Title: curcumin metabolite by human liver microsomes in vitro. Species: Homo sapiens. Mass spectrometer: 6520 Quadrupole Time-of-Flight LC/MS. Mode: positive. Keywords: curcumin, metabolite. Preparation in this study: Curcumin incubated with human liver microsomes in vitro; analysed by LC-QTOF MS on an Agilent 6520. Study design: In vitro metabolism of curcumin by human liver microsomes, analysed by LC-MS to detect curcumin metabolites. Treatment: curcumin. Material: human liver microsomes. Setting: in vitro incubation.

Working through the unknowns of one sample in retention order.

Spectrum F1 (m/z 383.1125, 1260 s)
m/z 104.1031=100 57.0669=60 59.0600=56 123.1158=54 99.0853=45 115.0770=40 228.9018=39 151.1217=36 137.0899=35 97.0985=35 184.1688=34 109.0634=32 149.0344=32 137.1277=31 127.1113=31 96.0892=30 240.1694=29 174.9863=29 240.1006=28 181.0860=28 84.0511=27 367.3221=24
Best ion formula, uncertain: C21H19O7+. Much of the strong signal is not assigned to this ion.

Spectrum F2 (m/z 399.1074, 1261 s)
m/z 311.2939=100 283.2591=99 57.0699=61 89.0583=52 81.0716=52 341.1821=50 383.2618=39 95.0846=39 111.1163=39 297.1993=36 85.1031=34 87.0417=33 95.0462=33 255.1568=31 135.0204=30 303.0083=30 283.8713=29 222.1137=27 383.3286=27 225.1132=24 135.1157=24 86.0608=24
By mass alone: 135.1157 C10H15+, 111.1163 C8H15+, 95.0846 C7H11+, 86.0608 C4H8NO+, 57.0699 C4H9+. No confident formula. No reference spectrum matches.

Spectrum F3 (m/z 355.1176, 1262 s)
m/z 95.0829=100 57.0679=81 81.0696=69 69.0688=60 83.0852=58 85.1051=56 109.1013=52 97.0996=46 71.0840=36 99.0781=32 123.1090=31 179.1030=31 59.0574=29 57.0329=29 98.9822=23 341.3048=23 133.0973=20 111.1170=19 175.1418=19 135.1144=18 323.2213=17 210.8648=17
Best ion formula, uncertain: C20H19O6+. A better scan would help confirm this. Much of the strong signal is not assigned to this ion.

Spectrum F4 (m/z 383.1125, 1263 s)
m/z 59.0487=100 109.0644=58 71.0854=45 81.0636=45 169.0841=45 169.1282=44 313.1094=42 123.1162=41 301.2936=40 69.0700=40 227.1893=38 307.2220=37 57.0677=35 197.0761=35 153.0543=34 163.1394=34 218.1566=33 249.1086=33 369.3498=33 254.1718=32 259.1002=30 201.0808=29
By mass alone: 123.1162 C9H15+, 71.0854 C5H11+, 69.0700 C5H9+, 59.0487 C3H7O+. No confident formula. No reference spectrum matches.

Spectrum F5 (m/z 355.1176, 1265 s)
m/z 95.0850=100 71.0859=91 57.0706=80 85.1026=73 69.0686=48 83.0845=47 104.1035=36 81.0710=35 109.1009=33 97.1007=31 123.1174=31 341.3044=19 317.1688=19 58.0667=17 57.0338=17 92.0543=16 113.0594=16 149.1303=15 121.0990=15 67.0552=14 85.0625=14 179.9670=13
Best ion formula, uncertain: C20H19O6+.

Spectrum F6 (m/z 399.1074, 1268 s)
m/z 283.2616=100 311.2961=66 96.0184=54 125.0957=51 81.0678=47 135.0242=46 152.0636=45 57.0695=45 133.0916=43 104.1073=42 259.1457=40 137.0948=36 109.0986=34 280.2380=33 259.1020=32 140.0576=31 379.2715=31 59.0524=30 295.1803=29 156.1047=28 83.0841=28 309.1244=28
By mass alone: 104.1073 C5H14NO+, 96.0184 C3H2N3O+, 57.0695 C4H9+. Commonly read as 104.1073 (choline), though other structures fit. No confident formula. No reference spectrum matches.

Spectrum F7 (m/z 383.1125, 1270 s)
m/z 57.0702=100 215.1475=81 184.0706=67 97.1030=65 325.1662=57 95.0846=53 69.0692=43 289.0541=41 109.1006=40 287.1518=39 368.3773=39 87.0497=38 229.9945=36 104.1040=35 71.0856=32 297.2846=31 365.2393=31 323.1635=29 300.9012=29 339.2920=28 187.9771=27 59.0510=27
By mass alone: 109.1006 C8H13+, 95.0846 C7H11+, 71.0856 C5H11+, 69.0692 C5H9+, 57.0702 C4H9+. No confident formula. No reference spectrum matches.

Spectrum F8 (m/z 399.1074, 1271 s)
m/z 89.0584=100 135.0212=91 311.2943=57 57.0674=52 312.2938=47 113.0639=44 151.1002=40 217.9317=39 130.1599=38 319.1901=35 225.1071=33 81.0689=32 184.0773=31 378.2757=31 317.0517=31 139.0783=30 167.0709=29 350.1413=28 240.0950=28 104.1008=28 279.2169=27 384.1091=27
By mass alone: 167.0709 C9H11O3+, 81.0689 C6H9+. No confident formula. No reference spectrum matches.

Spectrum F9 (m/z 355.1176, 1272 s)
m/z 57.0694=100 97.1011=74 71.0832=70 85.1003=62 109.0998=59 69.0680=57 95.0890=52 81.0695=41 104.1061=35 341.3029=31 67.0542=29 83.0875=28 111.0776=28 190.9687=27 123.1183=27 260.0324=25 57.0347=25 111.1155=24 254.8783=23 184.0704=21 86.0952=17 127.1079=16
By mass alone: 104.1061 C5H14NO+, 97.1011 C7H13+, 86.0952 C5H12N+, 85.1003 C6H13+, 81.0695 C6H9+, 67.0542 C5H7+, 57.0694 C4H9+. Commonly read as 104.1061 (choline), though other structures fit. No confident formula. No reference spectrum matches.

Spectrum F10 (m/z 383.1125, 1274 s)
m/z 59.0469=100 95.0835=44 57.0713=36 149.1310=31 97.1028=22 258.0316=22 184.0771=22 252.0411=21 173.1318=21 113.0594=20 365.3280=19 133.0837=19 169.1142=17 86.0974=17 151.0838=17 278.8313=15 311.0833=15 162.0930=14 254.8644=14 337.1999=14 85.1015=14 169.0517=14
By mass alone: 173.1318 C13H17+, 85.1015 C6H13+. No confident formula. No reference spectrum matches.

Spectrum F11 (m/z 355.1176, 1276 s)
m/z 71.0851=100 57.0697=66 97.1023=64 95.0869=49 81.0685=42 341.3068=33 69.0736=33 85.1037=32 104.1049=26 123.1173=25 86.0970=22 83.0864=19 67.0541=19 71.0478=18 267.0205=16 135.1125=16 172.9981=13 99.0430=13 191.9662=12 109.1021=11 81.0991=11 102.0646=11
By mass alone: 123.1173 C9H15+, 86.0970 C5H12N+, 71.0851 C5H11+, 67.0541 C5H7+, 57.0697 C4H9+. Commonly read as 86.0970 (leucine or isoleucine immonium), though other structures fit. No confident formula. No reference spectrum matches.

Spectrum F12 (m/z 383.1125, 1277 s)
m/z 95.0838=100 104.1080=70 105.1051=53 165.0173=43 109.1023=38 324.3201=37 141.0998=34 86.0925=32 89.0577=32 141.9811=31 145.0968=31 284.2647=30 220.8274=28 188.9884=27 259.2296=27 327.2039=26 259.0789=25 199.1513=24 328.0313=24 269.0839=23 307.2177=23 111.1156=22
By mass alone: 145.0968 C6H13N2O2+, 111.1156 C8H15+. No confident formula. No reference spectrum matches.

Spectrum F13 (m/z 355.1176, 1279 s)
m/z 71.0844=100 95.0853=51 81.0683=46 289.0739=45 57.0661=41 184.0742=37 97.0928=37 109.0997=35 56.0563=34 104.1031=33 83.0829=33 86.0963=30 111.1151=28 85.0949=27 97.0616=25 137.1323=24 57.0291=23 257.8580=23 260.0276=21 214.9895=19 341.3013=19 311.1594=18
By mass alone: 137.1323 C10H17+, 95.0853 C7H11+, 86.0963 C5H12N+, 71.0844 C5H11+. No confident formula. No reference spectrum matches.

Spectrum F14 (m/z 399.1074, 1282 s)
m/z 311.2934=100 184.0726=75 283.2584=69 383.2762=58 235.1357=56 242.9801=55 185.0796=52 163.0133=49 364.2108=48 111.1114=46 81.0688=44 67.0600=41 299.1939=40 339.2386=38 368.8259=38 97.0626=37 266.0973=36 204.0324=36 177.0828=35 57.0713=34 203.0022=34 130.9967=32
By mass alone: 81.0688 C6H9+. No confident formula. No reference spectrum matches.

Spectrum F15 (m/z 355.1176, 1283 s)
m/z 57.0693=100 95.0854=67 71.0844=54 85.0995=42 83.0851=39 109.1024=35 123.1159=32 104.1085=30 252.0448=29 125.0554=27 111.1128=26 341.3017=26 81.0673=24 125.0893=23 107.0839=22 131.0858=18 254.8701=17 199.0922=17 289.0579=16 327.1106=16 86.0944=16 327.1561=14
By mass alone: 131.0858 C10H11+, 123.1159 C9H15+, 95.0854 C7H11+, 83.0851 C6H11+, 71.0844 C5H11+, 57.0693 C4H9+. No confident formula. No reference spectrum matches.

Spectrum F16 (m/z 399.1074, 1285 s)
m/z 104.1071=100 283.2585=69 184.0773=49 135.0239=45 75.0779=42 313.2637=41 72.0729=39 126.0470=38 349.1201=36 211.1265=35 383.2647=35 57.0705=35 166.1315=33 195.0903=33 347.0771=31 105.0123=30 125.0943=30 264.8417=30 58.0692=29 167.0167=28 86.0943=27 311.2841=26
By mass alone: 104.1071 C5H14NO+, 57.0705 C4H9+. Commonly read as 104.1071 (choline), though other structures fit. No confident formula. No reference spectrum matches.

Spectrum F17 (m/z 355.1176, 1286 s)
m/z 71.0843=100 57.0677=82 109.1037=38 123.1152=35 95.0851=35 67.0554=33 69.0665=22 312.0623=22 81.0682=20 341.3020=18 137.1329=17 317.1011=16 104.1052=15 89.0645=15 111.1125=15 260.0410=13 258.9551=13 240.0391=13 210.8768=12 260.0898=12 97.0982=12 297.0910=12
By mass alone: 137.1329 C10H17+, 95.0851 C7H11+, 71.0843 C5H11+. No confident formula. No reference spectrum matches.

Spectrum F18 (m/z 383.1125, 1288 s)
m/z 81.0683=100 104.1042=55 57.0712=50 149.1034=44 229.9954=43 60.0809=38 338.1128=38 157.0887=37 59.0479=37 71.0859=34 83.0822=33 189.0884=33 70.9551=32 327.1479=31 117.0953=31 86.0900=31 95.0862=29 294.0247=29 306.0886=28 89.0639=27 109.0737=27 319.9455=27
By mass alone: 95.0862 C7H11+, 71.0859 C5H11+, 60.0809 C3H10N+. No confident formula. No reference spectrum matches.

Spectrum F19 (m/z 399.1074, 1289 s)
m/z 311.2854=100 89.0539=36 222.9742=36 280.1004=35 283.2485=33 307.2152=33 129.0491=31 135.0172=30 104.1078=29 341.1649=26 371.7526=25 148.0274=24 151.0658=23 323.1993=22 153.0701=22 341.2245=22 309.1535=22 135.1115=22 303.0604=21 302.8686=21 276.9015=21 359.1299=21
By mass alone: 135.1115 C5H15N2O2+. No confident formula. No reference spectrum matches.

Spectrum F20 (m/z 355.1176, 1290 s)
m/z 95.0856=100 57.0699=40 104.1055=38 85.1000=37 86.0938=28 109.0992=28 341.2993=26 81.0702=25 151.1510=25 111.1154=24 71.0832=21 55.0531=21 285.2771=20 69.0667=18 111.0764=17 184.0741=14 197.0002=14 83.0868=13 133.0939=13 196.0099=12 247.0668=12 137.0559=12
By mass alone: 95.0856 C7H11+, 85.1000 C6H13+, 81.0702 C6H9+, 57.0699 C4H9+, 55.0531 C4H7+. No confident formula. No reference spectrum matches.

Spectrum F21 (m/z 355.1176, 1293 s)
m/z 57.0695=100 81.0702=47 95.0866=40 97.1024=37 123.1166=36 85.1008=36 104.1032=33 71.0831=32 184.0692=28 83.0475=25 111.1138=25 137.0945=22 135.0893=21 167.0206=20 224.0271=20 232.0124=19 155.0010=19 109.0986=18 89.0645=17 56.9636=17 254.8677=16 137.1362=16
By mass alone: 123.1166 C9H15+, 85.1008 C6H13+, 81.0702 C6H9+, 57.0695 C4H9+. No confident formula. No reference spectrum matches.

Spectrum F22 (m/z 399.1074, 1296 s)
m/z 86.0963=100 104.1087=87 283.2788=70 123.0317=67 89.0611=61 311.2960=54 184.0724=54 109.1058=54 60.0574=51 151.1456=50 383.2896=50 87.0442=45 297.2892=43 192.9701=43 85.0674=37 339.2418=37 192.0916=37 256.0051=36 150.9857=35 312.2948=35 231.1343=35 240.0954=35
By mass alone: 87.0442 C4H7O2+, 86.0963 C5H12N+. No confident formula. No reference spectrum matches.
